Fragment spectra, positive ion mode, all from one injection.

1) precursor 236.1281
69.070 / 0.5
84.081 / 0.9
84.960 / 0.5
86.060 / 17.7 <C4H8NO+>
86.096 / 0.6
87.044 / 18.6 <C4H7O2+>
87.063 / 7.3
98.096 / 1.6
116.071 / 0.6
117.074 / 0.5
132.081 / 11.5 <C9H10N+>
149.011 / 6.7
150.091 / 46.4 <C9H12NO+>
151.095 / 7.2
156.975 / 1.4
162.043 / 1.9
174.985 / 0.9
176.058 / 1.5
177.066 / 0.8
194.990 / 1.0
212.950 / 0.8
213.001 / 2.6
221.983 / 0.9
231.012 / 0.5
236.128 / 100.0 <C13H18NO3+ (precursor)>
Annotation: Best ion formula, uncertain: C13H18NO3+. Elutes at 0.3 min.

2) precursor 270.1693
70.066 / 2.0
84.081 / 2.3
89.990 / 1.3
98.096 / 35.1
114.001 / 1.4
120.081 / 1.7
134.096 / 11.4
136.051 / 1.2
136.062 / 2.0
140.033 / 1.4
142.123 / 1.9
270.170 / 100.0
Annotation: Formula candidates: C14H24NO4+, score 0.64. The first would be C14H23NO4 as [M+H]+. Under C14H24NO4+: fragment formulas: 142.123 C8H16NO+, 134.096 C9H12N+, 120.081 C8H10N+, 98.096 C6H12N+, 84.081 C5H10N+, 70.066 C4H8N+. Elutes at 0.4 min.

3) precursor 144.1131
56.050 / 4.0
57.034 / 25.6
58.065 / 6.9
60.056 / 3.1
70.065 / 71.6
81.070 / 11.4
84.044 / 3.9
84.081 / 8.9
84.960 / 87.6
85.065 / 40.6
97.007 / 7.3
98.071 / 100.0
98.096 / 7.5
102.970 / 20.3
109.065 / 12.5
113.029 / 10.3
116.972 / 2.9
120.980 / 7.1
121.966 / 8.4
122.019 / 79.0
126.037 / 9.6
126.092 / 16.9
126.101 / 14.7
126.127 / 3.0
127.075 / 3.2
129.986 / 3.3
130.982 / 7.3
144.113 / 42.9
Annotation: Best ion formula, uncertain: C6H14N3O+. Elutes at 0.4 min.

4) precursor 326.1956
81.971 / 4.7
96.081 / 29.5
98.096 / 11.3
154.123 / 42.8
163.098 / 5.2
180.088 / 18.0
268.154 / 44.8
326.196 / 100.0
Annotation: Formula candidates: C17H28NO5+, score 0.64. Under C17H28NO5+: fragments: 268.154 C14H22NO4+, 154.123 C9H16NO+, 98.096 C6H12N+, 96.081 C6H10N+. Elutes at 0.5 min.

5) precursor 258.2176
100.076 / 61.8 <C5H10NO+>
109.026 / 6.8
114.091 / 42.7 <C6H12NO+>
128.107 / 37.4 <C7H14NO+>
207.118 / 4.8
258.218 / 100.0 <C13H28N3O2+ (precursor)>
Annotation: Ion C13H28N3O2+, likely [M+H]+ of C13H27N3O2; structure open. Elutes at 0.5 min.
Chance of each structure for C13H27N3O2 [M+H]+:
- CCCC(=O)NCCCCNCCCNC(C)=O (in silico): 0.12
- CCCC(=O)NCCCNCCCCNC(C)=O (in silico): 0.07
- something else: 0.81

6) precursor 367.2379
150.091 / 9.1 <C9H12NO+ (*N(C(=O)CC)c1ccccc1)>
160.112 / 22.0 <C11H14N+>
200.143 / 14.7 <C14H18N+>
218.154 / 100.0 <C14H20NO+ (*C1CCN(CC(O)c2ccccc2)CC1C)>
240.056 / 5.8
248.005 / 6.2
285.185 / 12.4 <C19H25O2+>
327.271 / 6.5
367.238 / 52.6 <C23H31N2O2+ (precursor)>
Annotation: Likely CCC(=O)N(c1ccccc1)C1CCN(CC(O)c2ccccc2)CC1C (C23H30N2O2, [M+H]+). Likely class: Piperidines. Elutes at 0.5 min.
Chance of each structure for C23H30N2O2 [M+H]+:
- CCC(=O)N(c1ccccc1)C1CCN(CC(O)c2ccccc2)CC1C: 0.80
- something else: 0.20

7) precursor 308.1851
96.081 / 52.2 <C6H10N+>
104.091 / 5.2
131.862 / 5.3
154.123 / 100.0 <C9H16NO+>
308.184 / 14.6 <C17H26NO4+ (precursor)>
Annotation: Ion C17H26NO4+, likely [M+H]+ of C17H25NO4; structure open. Elutes at 0.9 min.

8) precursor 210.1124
119.049 / 12.2 <C8H7O+>
136.076 / 100.0 <C8H10NO+ tyrosine immonium>
151.075 / 21.0 <C9H11O2+>
185.021 / 8.3
186.965 / 8.5
193.086 / 17.3 <C11H13O3+>
210.112 / 18.8 <C11H16NO3+ (precursor)>
Annotation: Likely Tyrosine ethyl ester, CCOC(=O)C(N)Cc1ccc(O)cc1 (C11H15NO3, [M+H]+). Likely class: Carboxylic acids and derivatives. Elutes at 1.2 min.
Chance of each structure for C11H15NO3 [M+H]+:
- Tyrosine ethyl ester, CCOC(=O)C(N)Cc1ccc(O)cc1: 0.79
- something else: 0.21

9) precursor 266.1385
75.024 / 2.6
91.903 / 2.5
96.069 / 2.8
107.083 / 3.1
150.861 / 2.5
163.038 / 10.1 <C9H7O3+>
207.065 / 100.0 <C11H11O4+>
266.138 / 10.3 <C14H20NO4+ (precursor)>
Annotation: Best ion formula, uncertain: C14H20NO4+. Elutes at 1.5 min.

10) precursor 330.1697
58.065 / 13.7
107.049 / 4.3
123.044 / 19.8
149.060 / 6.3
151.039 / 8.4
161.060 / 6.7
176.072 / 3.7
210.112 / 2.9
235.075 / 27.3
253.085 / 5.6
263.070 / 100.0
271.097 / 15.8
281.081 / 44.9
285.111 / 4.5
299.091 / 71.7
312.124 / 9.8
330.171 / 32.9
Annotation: Precursor loses C3H9N to 271.097. By mass alone: 123.044 C7H7O2+, 58.065 C3H8N+. Elutes at 1.9 min.

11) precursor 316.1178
50.081 / 1.4
62.060 / 2.6
81.070 / 5.5 <C6H9+>
84.081 / 4.4 <C5H10N+>
102.091 / 100.0 <C5H12NO+>
115.039 / 3.9
123.044 / 2.2
123.117 / 18.6
128.106 / 4.1
134.048 / 1.8
184.170 / 2.4
263.070 / 6.7 <C17H11O3+>
281.082 / 2.6
299.091 / 2.5
316.117 / 6.8 <C17H18NO5+ (precursor)>
Annotation: Best ion formula, uncertain: C17H18NO5+. This scan alone may not settle the call. Elutes at 2.0 min.

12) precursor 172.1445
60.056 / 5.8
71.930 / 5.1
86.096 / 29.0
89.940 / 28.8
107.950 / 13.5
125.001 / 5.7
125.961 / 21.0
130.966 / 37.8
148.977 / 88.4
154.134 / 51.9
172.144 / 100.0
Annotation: Precursor loses H2O to 154.134. By mass alone: 154.134 C8H16N3+, 86.096 C5H12N+. Often a marker: 86.096 (leucine or isoleucine immonium); isomers are possible. Elutes at 2.1 min.

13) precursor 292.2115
58.065 / 12.2 <C3H8N+>
59.049 / 14.9 <C3H7O+>
88.112 / 6.6 <C5H14N+>
94.130 / 9.4
98.096 / 47.1 <C6H12N+>
118.086 / 22.5 <C5H12NO2+>
123.043 / 22.0 <C7H7O2+>
180.101 / 7.3
201.993 / 9.2
234.149 / 100.0
248.109 / 8.1
256.188 / 12.0
274.200 / 24.5 <C14H28NO4+>
Annotation: Best ion formula, uncertain: C14H30NO5+. Elutes at 2.3 min.

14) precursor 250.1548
99.092 / 14.5 <C5H11N2+>
102.091 / 23.8 <C5H12NO+>
116.107 / 20.2 <C6H14NO+>
123.117 / 19.2 <C9H15+>
138.844 / 5.9
141.902 / 5.2
172.843 / 7.1
246.199 / 6.2
250.155 / 100.0 <C13H20N3O2+ (precursor)>
Annotation: Best ion formula, uncertain: C13H20N3O2+. Elutes at 2.3 min.

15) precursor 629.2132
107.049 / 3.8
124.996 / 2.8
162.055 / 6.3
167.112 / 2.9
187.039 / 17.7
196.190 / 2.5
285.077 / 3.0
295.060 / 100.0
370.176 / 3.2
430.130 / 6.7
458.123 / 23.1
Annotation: Formula candidates: C34H33N2O10+, score 0.27. Elutes at 2.5 min.

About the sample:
Source given for the study: environmental samples
Instrument: Q Exactive
Method: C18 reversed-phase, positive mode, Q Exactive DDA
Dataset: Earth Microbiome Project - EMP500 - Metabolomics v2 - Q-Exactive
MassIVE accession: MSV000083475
